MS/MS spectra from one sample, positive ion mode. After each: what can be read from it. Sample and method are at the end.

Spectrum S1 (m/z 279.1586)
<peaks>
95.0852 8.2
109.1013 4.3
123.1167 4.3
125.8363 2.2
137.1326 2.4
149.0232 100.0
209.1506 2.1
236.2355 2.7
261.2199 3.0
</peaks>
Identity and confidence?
Tentatively Dibutyl phthalate, CCCCOC(=O)c1ccccc1C(=O)OCCCC or a related isomer (C16H22O4, [M+H]+). (p = 0.51). RT = 452 s.
Peaks:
95.0852: C7H11+
109.1013: C8H13+
123.1167: C9H15+
149.0232: C8H5O3+
Candidates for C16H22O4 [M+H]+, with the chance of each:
Dibutyl phthalate, CCCCOC(=O)c1ccccc1C(=O)OCCCC: 0.51
Diisobutyl phthalate, CC(C)COC(=O)c1ccccc1C(=O)OCC(C)C: 0.07
MEHP, CCCCC(CC)COC(=O)c1ccccc1C(=O)O: 0.05
not listed: 0.37

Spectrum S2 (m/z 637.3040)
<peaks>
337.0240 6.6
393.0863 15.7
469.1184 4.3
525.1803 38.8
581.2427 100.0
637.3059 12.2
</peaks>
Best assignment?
Best ion formula, uncertain: C33H51O8P2+. Another ion of the same compound would help confirm this. (p = 0.74). RT = 487 s.
Peaks:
337.0240: C11H15O8P2+
393.0863: C15H23O8P2+
469.1184: C21H27O8P2+
525.1803: C25H35O8P2+
581.2427: C29H43O8P2+ (C4H8 lost)
637.3059: precursor

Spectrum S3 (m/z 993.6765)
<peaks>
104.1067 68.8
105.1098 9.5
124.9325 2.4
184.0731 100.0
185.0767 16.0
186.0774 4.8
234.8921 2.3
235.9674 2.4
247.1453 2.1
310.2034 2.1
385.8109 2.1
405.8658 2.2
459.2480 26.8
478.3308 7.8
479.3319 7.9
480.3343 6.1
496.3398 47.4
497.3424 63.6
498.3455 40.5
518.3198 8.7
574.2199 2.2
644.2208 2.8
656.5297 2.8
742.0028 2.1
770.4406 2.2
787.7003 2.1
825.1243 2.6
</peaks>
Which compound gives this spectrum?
The ion is C48H101N2O14P2+. The selected precursor is its M+2 isotope peak. (p = 0.92). RT = 466 s

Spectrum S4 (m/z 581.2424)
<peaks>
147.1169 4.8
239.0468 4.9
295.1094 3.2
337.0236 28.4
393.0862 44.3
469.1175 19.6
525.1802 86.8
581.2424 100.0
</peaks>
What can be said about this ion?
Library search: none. No formula scored well. Neutral losses: C4H8 to 525.1802. Small ions: 147.1169 C11H15+. RT = 490 s

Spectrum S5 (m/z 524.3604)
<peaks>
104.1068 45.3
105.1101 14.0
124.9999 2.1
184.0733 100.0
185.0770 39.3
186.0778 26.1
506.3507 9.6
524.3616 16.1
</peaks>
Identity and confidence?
The ion is C26H53NO7P+. Likely class: Glycerophospholipids. The selected precursor is its M+2 isotope peak. (p = 0.92). RT = 471 s

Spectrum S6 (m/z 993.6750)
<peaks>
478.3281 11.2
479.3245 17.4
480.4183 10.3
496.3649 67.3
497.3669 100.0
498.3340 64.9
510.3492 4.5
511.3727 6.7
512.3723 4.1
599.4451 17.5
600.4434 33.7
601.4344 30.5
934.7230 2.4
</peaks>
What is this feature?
Best ion formula, uncertain: C48H101N2O14P2+. The selected precursor is its M+2 isotope peak. (p = 0.58). RT = 456 s

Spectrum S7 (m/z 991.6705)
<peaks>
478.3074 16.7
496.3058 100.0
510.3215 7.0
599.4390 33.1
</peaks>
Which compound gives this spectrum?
The ion is C48H101N2O14P2+. This scan alone may not settle the call. (p = 0.96). RT = 454 s.
Peaks:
478.3074: C27H45NO4P+
496.3058: C30H42NO5+
510.3215: C31H44NO5+
599.4390: C29H64N2O8P+

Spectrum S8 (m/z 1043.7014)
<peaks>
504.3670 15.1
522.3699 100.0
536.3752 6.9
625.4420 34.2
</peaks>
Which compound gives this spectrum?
The ion is C52H105N2O14P2+. This scan alone may not settle the call. Some main peaks are unassigned, so the spectrum may be mixed. RT = 470 s

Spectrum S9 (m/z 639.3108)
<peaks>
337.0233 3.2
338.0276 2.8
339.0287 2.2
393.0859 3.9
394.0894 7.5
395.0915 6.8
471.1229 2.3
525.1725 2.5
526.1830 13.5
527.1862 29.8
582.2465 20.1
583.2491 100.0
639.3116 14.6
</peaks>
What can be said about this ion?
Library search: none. Candidate ion formulas, none certain: C31H47N2O12+ (score 0.10, explains 63%). Neutral losses: C4H8 to 583.2491. RT = 489 s

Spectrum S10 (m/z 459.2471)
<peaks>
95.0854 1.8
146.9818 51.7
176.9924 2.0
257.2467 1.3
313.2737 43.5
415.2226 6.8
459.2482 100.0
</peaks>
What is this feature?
Tentatively C=COP(=O)(O)OCC(O)COC(=O)CCCCCCCCCCCCCCC or a related isomer (C21H41O7P, [M+Na]+). Likely class: Glycerophospholipids. (p = 0.51). RT = 461 s.
Peaks:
146.9818: C2H5NaO4P+
313.2737: C19H37O3+
415.2226: C19H37NaO6P+ (C2H4O lost)
459.2482: precursor
Candidates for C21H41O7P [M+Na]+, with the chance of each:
C=COP(=O)(O)OCC(O)COC(=O)CCCCCCCCCCCCCCC: 0.25
CCCCCCCCCCCCCCCC(=O)OCC(O)COP1(=O)OCCO1 (in silico): 0.10
not listed: 0.65

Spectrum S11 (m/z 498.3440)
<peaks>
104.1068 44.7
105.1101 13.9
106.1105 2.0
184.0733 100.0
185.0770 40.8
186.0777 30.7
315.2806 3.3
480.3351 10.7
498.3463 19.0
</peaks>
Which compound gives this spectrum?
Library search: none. No formula scored well. Neutral losses: H2O to 480.3351. Small ions: 104.1068 C5H14NO+. Often a marker: 104.1068 (choline); isomers are possible. RT = 463 s

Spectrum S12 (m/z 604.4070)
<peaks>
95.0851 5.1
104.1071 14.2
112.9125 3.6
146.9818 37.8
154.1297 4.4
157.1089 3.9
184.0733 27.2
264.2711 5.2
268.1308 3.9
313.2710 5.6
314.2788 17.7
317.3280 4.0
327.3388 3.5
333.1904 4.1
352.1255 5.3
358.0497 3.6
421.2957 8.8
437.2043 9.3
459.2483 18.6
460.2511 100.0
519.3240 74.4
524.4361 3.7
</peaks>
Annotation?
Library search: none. No formula scored well. Small ions: 104.1071 C5H14NO+, 95.0851 C7H11+. RT = 445 s

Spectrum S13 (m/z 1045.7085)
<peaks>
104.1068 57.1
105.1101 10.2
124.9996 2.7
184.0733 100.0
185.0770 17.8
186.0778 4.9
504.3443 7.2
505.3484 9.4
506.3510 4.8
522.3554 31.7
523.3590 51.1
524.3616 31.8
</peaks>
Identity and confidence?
The ion is C52H105N2O14P2+. The selected precursor is its M+2 isotope peak. (p = 0.94). RT = 473 s

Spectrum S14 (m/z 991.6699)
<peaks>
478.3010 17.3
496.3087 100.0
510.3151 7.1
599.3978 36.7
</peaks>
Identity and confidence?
The ion is C48H101N2O14P2+. This scan alone may not settle the call. (p = 0.97). RT = 463 s.
Peaks:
496.3087: C27H48NO3P2+

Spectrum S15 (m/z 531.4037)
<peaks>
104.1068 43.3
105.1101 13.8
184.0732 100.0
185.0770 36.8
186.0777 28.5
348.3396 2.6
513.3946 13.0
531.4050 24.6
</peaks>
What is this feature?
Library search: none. No formula scored well. Neutral losses: H2O to 513.3946. Small ions: 104.1068 C5H14NO+. Often a marker: 104.1068 (choline); isomers are possible. RT = 469 s

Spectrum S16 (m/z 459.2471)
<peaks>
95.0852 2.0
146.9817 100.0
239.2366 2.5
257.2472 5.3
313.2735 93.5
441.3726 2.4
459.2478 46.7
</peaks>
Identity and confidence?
Tentatively C=COP(=O)(O)OCC(O)COC(=O)CCCCCCCCCCCCCCC or a related isomer (C21H41O7P, [M+Na]+). Likely class: Glycerophospholipids. (p = 0.51). RT = 446 s.
Peaks:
146.9817: C2H5NaO4P+
257.2472: C16H33O2+
313.2735: C19H37O3+
459.2478: precursor
Candidates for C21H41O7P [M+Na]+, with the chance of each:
C=COP(=O)(O)OCC(O)COC(=O)CCCCCCCCCCCCCCC: 0.25
CCCCCCCCCCCCCCCC(=O)OCC(O)COP1(=O)OCCO1 (in silico): 0.10
not listed: 0.65

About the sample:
Instrument: LTQ Velos ETD
Method: LC-MS/MS lipidomics positive mode
Run type: pooled QC
Dataset: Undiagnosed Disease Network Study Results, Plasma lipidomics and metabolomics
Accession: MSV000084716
